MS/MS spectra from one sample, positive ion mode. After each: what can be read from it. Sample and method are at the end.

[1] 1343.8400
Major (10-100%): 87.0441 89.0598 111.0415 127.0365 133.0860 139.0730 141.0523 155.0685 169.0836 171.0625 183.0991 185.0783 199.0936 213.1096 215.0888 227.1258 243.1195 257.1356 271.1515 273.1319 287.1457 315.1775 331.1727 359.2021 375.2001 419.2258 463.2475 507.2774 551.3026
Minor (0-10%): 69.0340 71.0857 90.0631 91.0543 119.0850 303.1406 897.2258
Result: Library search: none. Formula: undetermined. Fragments with one fitting formula: 119.0850 C9H11+, 91.0543 C7H7+, 89.0598 C4H9O2+, 87.0441 C4H7O2+, 71.0857 C5H11+, 69.0340 C4H5O+. Possible markers: 89.0598 (polyethylene glycol unit). tR 4.3 min.

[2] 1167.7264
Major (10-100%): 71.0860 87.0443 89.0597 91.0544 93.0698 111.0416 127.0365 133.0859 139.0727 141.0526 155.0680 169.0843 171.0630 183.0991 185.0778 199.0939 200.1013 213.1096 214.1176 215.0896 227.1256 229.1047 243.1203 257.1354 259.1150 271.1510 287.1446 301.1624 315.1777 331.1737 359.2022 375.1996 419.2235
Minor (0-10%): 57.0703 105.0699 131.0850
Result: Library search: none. Formula: undetermined. Fragments with one fitting formula: 131.0850 C10H11+, 105.0699 C8H9+, 93.0698 C7H9+, 91.0544 C7H7+, 89.0597 C4H9O2+, 87.0443 C4H7O2+, 71.0860 C5H11+, 57.0703 C4H9+. Possible markers: 89.0597 (polyethylene glycol unit). tR 4.3 min.

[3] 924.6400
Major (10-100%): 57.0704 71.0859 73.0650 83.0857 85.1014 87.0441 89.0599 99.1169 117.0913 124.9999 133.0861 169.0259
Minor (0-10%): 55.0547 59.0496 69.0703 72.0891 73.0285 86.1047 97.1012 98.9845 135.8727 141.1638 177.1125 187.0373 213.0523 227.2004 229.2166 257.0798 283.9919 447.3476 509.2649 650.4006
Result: Tentatively CCCCCCCCCCOCCOCCOCCOCCOCCOCCOP(=O)(O)OCCOCCOCCOCCOCCOCCOCCCCCCCCCC or a related isomer (C44H91O16P, [M+NH4]+). tR 5.6 min.
Peak formulas, by exact mass: 57.0704 = C4H9+ | 71.0859 = C5H11+ | 73.0650 = C4H9O+ | 83.0857 = C6H11+ | 85.1014 = C6H13+ | 87.0441 = C4H7O2+ | 89.0599 = C4H9O2+ | 99.1169 = C7H15+ | 117.0913 = C6H13O2+ | 124.9999 = C2H6O4P+ | 133.0861 = C6H13O3+ | 141.1638 = C10H21+ | 169.0259 = C4H10O5P+ | 177.1125 = C8H17O4+ | 187.0373 = C4H12O6P+ | 447.3476 = C28H47O4+
Structure candidates for C44H91O16P [M+NH4]+, most likely first: CCCCCCCCCCOCCOCCOCCOCCOCCOCCOP(=O)(O)OCCOCCOCCOCCOCCOCCOCCCCCCCCCC, p=0.53 | not listed, p=0.47

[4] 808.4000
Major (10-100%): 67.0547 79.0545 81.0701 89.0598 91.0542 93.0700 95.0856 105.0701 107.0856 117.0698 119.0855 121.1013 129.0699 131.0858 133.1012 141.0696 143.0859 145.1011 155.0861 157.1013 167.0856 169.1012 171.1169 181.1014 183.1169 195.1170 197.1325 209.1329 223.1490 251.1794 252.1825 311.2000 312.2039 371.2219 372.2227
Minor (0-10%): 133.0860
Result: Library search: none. Formula: undetermined. Fragments with one fitting formula: 171.1169 C13H15+, 169.1012 C13H13+, 157.1013 C12H13+, 155.0861 C12H11+, 145.1011 C11H13+, 143.0859 C11H11+, 141.0696 C11H9+, 133.1012 C10H13+, 131.0858 C10H11+, 129.0699 C10H9+, 121.1013 C9H13+, 119.0855 C9H11+, 117.0698 C9H9+, 107.0856 C8H11+, 105.0701 C8H9+, 95.0856 C7H11+, 93.0700 C7H9+, 91.0542 C7H7+, 89.0598 C4H9O2+, 81.0701 C6H9+, 79.0545 C6H7+, 67.0547 C5H7+. Possible markers: 91.0542 (benzyl or tropylium). tR 3.9 min.

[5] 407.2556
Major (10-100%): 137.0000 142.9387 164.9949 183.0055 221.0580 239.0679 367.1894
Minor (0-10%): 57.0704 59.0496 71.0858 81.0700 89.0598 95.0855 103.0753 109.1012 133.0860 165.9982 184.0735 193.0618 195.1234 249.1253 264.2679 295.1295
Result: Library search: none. Formula: undetermined. Fragments with one fitting formula: 89.0598 C4H9O2+, 71.0858 C5H11+. tR 5.3 min.

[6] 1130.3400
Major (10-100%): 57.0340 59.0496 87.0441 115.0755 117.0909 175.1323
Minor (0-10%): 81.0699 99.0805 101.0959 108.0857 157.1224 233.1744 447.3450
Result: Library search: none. Formula: undetermined. Fragments with one fitting formula: 115.0755 C6H11O2+, 87.0441 C4H7O2+, 59.0496 C3H7O+, 57.0340 C3H5O+. tR 5.9 min.

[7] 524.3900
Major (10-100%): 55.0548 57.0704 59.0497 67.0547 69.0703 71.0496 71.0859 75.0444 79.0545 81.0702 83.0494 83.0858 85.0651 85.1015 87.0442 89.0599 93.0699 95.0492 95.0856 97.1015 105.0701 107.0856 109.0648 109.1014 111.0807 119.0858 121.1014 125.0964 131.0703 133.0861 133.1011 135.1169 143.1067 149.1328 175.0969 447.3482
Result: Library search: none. Formula: undetermined. Fragments with one fitting formula: 149.1328 C11H17+, 135.1169 C10H15+, 133.1011 C10H13+, 133.0861 C6H13O3+, 125.0964 C8H13O+, 121.1014 C9H13+, 119.0858 C9H11+, 111.0807 C7H11O+, 109.1014 C8H13+, 107.0856 C8H11+, 105.0701 C8H9+, 97.1015 C7H13+, 95.0856 C7H11+, 93.0699 C7H9+, 89.0599 C4H9O2+, 87.0442 C4H7O2+, 85.1015 C6H13+, 85.0651 C5H9O+, 83.0858 C6H11+, 83.0494 C5H7O+, 81.0702 C6H9+, 79.0545 C6H7+, 75.0444 C3H7O2+, 71.0859 C5H11+, 71.0496 C4H7O+, 69.0703 C5H9+, 67.0547 C5H7+, 59.0497 C3H7O+, 57.0704 C4H9+, 55.0548 C4H7+. Possible markers: 133.0861 (polyethylene glycol unit), 89.0599 (polyethylene glycol unit). tR 5.3 min.

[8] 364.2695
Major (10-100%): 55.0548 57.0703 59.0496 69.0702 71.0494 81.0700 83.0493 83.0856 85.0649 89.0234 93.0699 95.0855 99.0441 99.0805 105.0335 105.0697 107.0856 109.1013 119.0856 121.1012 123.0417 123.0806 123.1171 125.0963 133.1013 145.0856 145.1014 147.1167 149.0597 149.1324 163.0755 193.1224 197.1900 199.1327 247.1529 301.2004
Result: Tentative composition C18H38NO6+. Another ion of the same compound would help confirm this. tR 3.8 min.
Peak formulas, by exact mass: 55.0548 = C4H7+ | 57.0703 = C4H9+ | 59.0496 = C3H7O+ | 69.0702 = C5H9+ | 71.0494 = C4H7O+ | 81.0700 = C6H9+ | 83.0493 = C5H7O+ | 83.0856 = C6H11+ | 85.0649 = C5H9O+ | 89.0234 = C3H5O3+ | 93.0699 = C7H9+ | 95.0855 = C7H11+ | 99.0441 = C5H7O2+ | 99.0805 = C6H11O+ | 105.0335 = C7H5O+ | 105.0697 = C8H9+ | 107.0856 = C8H11+ | 109.1013 = C8H13+ | 119.0856 = C9H11+ | 121.1012 = C9H13+ | 123.0806 = C8H11O+ | 123.1171 = C9H15+ | 125.0963 = C8H13O+ | 133.1013 = C10H13+ | 145.0856 = C7H13O3+ | 145.1014 = C11H13+ | 147.1167 = C11H15+ | 149.0597 = C9H9O2+ | 149.1324 = C11H17+ | 163.0755 = C10H11O2+ | 193.1224 = C12H17O2+ | 197.1900 = C13H25O+ | 199.1327 = C11H19O3+ | 247.1529 = C12H23O5+ | 301.2004 = C16H29O5+

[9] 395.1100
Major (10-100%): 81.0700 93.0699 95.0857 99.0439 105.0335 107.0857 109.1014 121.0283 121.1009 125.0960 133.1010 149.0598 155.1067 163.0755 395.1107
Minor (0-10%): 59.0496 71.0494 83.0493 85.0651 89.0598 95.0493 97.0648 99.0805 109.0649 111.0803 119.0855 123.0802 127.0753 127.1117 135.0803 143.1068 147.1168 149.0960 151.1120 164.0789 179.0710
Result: Tentative composition C20H20NaO7+. tR 3.2 min.
Peak formulas, by exact mass: 59.0496 = C3H7O+ | 71.0494 = C4H7O+ | 81.0700 = C6H9+ | 83.0493 = C5H7O+ | 85.0651 = C5H9O+ | 89.0598 = C4H9O2+ | 93.0699 = C7H9+ | 95.0493 = C6H7O+ | 95.0857 = C7H11+ | 97.0648 = C6H9O+ | 99.0439 = C5H7O2+ | 99.0805 = C6H11O+ | 105.0335 = C7H5O+ | 107.0857 = C8H11+ | 109.0649 = C7H9O+ | 109.1014 = C8H13+ | 111.0803 = C7H11O+ | 119.0855 = C9H11+ | 121.0283 = C7H5O2+ | 121.1009 = C9H13+ | 123.0802 = C8H11O+ | 125.0960 = C8H13O+ | 127.0753 = C7H11O2+ | 127.1117 = C8H15O+ | 133.1010 = C10H13+ | 135.0803 = C9H11O+ | 143.1068 = C8H15O2+ | 147.1168 = C11H15+ | 149.0598 = C9H9O2+ | 149.0960 = C10H13O+ | 151.1120 = C10H15O+ | 155.1067 = C9H15O2+ | 163.0755 = C10H11O2+ | 179.0710 = C10H11O3+ | 395.1107 = precursor

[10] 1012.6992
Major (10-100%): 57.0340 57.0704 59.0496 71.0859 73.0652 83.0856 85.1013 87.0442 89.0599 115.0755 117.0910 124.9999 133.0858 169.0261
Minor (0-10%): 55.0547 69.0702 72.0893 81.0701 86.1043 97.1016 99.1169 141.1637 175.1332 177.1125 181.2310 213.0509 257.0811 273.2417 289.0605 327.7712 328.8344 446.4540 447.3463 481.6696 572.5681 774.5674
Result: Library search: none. Formula: undetermined. Fragments with one fitting formula: 99.1169 C7H15+, 89.0599 C4H9O2+, 87.0442 C4H7O2+, 85.1013 C6H13+, 83.0856 C6H11+, 73.0652 C4H9O+, 71.0859 C5H11+, 59.0496 C3H7O+, 57.0704 C4H9+, 57.0340 C3H5O+. Possible markers: 89.0599 (polyethylene glycol unit). tR 6.1 min.

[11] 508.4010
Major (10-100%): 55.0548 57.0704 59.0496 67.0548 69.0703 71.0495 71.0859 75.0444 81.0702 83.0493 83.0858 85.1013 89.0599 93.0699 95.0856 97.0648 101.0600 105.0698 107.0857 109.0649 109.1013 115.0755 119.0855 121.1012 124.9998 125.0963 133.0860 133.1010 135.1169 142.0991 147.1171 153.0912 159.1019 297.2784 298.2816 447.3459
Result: Tentative composition C30H54NO5+. tR 5.4 min.
Peak formulas, by exact mass: 55.0548 = C4H7+ | 57.0704 = C4H9+ | 59.0496 = C3H7O+ | 67.0548 = C5H7+ | 69.0703 = C5H9+ | 71.0495 = C4H7O+ | 71.0859 = C5H11+ | 75.0444 = C3H7O2+ | 81.0702 = C6H9+ | 83.0493 = C5H7O+ | 83.0858 = C6H11+ | 85.1013 = C6H13+ | 93.0699 = C7H9+ | 95.0856 = C7H11+ | 97.0648 = C6H9O+ | 101.0600 = C5H9O2+ | 105.0698 = C8H9+ | 107.0857 = C8H11+ | 109.0649 = C7H9O+ | 109.1013 = C8H13+ | 115.0755 = C6H11O2+ | 119.0855 = C9H11+ | 121.1012 = C9H13+ | 125.0963 = C8H13O+ | 133.1010 = C10H13+ | 135.1169 = C10H15+ | 147.1171 = C11H15+ | 153.0912 = C9H13O2+ | 159.1019 = C8H15O3+ | 297.2784 = C19H37O2+ | 447.3459 = C28H47O4+

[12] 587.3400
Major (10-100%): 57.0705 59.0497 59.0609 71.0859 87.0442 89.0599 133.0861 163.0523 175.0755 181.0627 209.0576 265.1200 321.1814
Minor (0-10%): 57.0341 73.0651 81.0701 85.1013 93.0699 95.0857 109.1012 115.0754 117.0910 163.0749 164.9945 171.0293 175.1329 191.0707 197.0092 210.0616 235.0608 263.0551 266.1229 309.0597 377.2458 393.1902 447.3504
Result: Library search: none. Formula: undetermined. Fragments with one fitting formula: 133.0861 C6H13O3+, 109.1012 C8H13+, 95.0857 C7H11+, 89.0599 C4H9O2+, 87.0442 C4H7O2+, 85.1013 C6H13+, 81.0701 C6H9+, 73.0651 C4H9O+, 71.0859 C5H11+, 59.0609 C2H7N2+, 59.0497 C3H7O+, 57.0705 C4H9+. Possible markers: 89.0599 (polyethylene glycol unit). tR 5.2 min.

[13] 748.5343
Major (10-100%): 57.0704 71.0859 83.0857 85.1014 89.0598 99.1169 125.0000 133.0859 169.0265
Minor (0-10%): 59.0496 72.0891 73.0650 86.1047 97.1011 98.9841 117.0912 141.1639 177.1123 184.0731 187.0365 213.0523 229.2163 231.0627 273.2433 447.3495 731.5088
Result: Likely CCCCCCCCCCOCCOCCOCCOCCOP(=O)(O)OCCOCCOCCOCCOCCCCCCCCCC or a close isomer (C36H75O12P, [M+NH4]+). tR 6.1 min.
Peak formulas, by exact mass: 57.0704 = C4H9+ | 59.0496 = C3H7O+ | 71.0859 = C5H11+ | 73.0650 = C4H9O+ | 83.0857 = C6H11+ | 85.1014 = C6H13+ | 89.0598 = C4H9O2+ | 97.1011 = C7H13+ | 98.9841 = H4O4P+ | 99.1169 = C7H15+ | 117.0912 = C6H13O2+ | 125.0000 = C2H6O4P+ | 133.0859 = C6H13O3+ | 141.1639 = C10H21+ | 169.0265 = C4H10O5P+ | 177.1123 = C8H17O4+ | 187.0365 = C4H12O6P+ | 229.2163 = C14H29O2+ | 231.0627 = C6H16O7P+ | 273.2433 = C16H33O3+ | 731.5088 = C36H76O12P+
Structure candidates for C36H75O12P [M+NH4]+, most likely first: CCCCCCCCCCOCCOCCOCCOCCOP(=O)(O)OCCOCCOCCOCCOCCCCCCCCCC, p=0.72 | not listed, p=0.28

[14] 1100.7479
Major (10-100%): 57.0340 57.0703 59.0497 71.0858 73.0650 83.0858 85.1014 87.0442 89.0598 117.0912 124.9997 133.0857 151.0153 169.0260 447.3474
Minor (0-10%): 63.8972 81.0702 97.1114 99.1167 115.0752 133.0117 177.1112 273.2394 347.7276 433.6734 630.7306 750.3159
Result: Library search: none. Formula: undetermined. Fragments with one fitting formula: 117.0912 C6H13O2+, 99.1167 C7H15+, 89.0598 C4H9O2+, 87.0442 C4H7O2+, 85.1014 C6H13+, 83.0858 C6H11+, 81.0702 C6H9+, 73.0650 C4H9O+, 71.0858 C5H11+, 59.0497 C3H7O+, 57.0703 C4H9+, 57.0340 C3H5O+. Possible markers: 89.0598 (polyethylene glycol unit). tR 5.8 min.

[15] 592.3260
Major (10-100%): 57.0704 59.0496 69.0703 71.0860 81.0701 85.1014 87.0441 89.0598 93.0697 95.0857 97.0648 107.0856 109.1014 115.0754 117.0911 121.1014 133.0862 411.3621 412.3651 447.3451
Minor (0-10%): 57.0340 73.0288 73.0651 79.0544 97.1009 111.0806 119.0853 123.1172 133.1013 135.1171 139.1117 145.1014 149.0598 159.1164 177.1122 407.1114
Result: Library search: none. Formula candidates: C28H51NO10P+ 0.39. Fragments with one fitting formula: 159.1164 C12H15+, 145.1014 C11H13+, 135.1171 C10H15+, 133.1013 C10H13+, 133.0862 C6H13O3+, 123.1172 C9H15+, 121.1014 C9H13+, 119.0853 C9H11+, 111.0806 C7H11O+, 109.1014 C8H13+, 107.0856 C8H11+, 97.1009 C7H13+, 95.0857 C7H11+, 93.0697 C7H9+, 89.0598 C4H9O2+, 87.0441 C4H7O2+, 85.1014 C6H13+, 81.0701 C6H9+, 79.0544 C6H7+, 73.0651 C4H9O+, 73.0288 C3H5O2+, 71.0860 C5H11+, 69.0703 C5H9+, 59.0496 C3H7O+, 57.0704 C4H9+, 57.0340 C3H5O+. Possible markers: 133.0862 (polyethylene glycol unit), 89.0598 (polyethylene glycol unit). tR 5.1 min.

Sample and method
Mass spectrometer: Q Exactive
Study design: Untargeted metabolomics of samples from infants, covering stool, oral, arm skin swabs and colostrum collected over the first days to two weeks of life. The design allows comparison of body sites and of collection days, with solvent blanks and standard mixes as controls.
Run details: run type: medium control; method: C18 reverse phase, positive ESI, Q Exactive; extract: ethanol-water (9:1)
Keywords: SEED, untargeted metabolomics, fecal
